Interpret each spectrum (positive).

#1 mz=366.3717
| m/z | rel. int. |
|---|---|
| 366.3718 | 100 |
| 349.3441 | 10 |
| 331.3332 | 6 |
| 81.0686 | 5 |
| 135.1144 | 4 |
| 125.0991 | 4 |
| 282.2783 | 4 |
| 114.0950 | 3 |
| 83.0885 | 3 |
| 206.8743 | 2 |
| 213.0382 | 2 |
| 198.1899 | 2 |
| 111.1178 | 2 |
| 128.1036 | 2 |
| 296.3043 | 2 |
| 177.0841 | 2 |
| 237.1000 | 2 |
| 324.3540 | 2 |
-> Neutral losses: NH3 to 349.3441, H2O + NH3 to 331.3332. Tentative composition C24H48NO+. Retention time: 12.4 min.

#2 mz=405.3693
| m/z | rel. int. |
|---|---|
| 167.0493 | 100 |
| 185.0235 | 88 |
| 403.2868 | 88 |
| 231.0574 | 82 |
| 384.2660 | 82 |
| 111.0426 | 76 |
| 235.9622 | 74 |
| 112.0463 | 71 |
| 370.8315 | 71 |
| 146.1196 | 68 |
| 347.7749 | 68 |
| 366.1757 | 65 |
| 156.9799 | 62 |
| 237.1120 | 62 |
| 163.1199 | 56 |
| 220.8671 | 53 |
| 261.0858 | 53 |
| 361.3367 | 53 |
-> Tentative composition C27H49O2+. This scan alone may not settle the call. Retention time: 12.8 min.

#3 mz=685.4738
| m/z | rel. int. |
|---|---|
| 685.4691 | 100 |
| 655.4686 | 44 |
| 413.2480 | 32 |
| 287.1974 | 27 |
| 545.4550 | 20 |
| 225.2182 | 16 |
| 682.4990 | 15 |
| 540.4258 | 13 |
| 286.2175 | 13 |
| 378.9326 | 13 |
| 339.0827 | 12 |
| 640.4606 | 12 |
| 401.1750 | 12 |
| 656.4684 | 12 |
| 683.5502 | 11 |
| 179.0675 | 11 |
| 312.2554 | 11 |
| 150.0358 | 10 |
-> No confident match or formula. Retention time: 12.9 min.

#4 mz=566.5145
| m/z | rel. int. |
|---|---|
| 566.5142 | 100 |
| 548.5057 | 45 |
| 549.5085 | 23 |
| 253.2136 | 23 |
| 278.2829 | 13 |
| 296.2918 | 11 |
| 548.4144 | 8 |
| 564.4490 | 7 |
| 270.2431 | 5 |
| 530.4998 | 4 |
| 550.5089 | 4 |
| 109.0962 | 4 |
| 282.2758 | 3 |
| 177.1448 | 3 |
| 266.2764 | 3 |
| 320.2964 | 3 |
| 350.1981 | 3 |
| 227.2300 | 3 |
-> Neutral losses: H2O to 548.5057. Tentatively the lipid Cer 35:2;O3 (C35H67NO4, [M+H]+). (p = 0.88). Retention time: 13.3 min.

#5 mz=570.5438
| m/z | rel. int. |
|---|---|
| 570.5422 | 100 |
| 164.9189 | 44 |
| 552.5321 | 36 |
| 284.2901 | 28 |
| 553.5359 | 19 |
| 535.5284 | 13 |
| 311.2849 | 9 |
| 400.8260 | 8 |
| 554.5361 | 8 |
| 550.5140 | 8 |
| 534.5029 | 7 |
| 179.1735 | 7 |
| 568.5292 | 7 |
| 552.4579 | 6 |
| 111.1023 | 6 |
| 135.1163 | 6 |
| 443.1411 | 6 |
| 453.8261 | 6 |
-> Neutral losses: H2O to 552.5321. Ion formula C35H72NO4+; adduct and structure open. This scan alone may not settle the call. Retention time: 13.5 min.

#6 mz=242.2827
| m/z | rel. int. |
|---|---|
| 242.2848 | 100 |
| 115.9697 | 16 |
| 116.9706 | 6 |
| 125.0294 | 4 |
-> Tentative composition C16H36N+. Retention time: 13.8 min.

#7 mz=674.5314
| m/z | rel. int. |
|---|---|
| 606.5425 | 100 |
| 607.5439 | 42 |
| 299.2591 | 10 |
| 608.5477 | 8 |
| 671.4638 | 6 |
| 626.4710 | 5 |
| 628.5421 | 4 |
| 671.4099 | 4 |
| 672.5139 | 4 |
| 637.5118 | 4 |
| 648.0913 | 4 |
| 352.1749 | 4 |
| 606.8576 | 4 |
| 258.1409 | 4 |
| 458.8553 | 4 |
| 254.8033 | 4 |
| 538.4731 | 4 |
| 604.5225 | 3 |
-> Likely inorganic or metal-containing ion. (p = 0.80). Retention time: 14.2 min.

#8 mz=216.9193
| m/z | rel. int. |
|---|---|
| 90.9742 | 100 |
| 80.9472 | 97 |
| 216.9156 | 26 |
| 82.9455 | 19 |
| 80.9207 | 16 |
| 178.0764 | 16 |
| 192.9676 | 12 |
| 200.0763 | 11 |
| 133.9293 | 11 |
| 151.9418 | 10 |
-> Likely inorganic or metal-containing ion. This scan alone may not settle the call. (p = 0.78). Retention time: 14.3 min.

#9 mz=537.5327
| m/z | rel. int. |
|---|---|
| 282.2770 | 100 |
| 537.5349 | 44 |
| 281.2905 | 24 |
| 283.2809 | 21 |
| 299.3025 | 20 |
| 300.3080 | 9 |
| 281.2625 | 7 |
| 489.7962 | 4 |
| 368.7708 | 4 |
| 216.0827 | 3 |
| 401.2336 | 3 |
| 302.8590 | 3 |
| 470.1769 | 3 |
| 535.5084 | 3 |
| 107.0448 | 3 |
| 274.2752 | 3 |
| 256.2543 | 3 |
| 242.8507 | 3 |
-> Tentatively N-[2-(hexadecanoylamino)ethyl]hexadecanamide, CCCCCCCCCCCCCCCC(=O)NCCNC(=O)CCCCCCCCCCCCCCC or a related isomer (C34H68N2O2, [M+H]+). Likely class: Fatty Acyls. This scan alone may not settle the call. (p = 0.59). Retention time: 14.4 min.
Structure candidates for C34H68N2O2 [M+H]+, most likely first: 59% N-[2-(hexadecanoylamino)ethyl]hexadecanamide, CCCCCCCCCCCCCCCC(=O)NCCNC(=O)CCCCCCCCCCCCCCC; 41% not listed

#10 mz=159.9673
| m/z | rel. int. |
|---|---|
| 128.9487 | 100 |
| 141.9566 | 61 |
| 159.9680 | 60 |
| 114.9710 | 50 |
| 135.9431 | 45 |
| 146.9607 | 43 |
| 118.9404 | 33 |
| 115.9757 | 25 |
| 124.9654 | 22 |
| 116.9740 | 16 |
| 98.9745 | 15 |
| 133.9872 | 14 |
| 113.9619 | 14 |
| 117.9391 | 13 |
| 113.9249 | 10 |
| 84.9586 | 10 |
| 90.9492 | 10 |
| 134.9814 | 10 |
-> Likely inorganic or metal-containing ion. (p = 0.80). Retention time: 14.8 min.

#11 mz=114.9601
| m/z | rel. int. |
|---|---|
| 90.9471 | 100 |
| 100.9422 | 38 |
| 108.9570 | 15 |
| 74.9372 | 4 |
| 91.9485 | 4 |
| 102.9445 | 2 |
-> Likely inorganic or metal-containing ion. (p = 0.80). Retention time: 15.0 min.

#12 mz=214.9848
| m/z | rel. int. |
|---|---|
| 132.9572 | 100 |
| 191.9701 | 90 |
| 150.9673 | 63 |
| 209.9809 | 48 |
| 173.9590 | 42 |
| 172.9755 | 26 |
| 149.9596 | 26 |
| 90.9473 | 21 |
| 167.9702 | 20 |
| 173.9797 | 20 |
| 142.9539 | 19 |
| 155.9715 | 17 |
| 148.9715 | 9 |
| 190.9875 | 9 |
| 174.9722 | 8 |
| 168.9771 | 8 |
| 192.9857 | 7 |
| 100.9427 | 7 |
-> Likely inorganic or metal-containing ion. (p = 0.80). Retention time: 15.0 min.

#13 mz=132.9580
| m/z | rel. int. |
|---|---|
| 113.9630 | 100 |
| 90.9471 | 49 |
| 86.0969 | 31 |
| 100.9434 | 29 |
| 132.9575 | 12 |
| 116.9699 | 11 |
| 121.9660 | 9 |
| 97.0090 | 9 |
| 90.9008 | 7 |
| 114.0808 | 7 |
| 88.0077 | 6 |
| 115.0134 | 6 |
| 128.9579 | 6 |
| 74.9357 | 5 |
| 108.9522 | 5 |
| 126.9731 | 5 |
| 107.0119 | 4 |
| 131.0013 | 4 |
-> Likely inorganic or metal-containing ion. (p = 0.80). Retention time: 15.0 min.

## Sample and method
Organism or sample type: Mus musculus
Mass spectrometer: maXis
Material: feces
Method: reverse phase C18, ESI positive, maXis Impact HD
Genotype: wild type
Health: NASH,lean, adenomas
Extract: ethanol-water (9:1)
Strain: C57Bl/6
Treatment: normal chow diet
Antibiotics: none
Time: 11 months
Title: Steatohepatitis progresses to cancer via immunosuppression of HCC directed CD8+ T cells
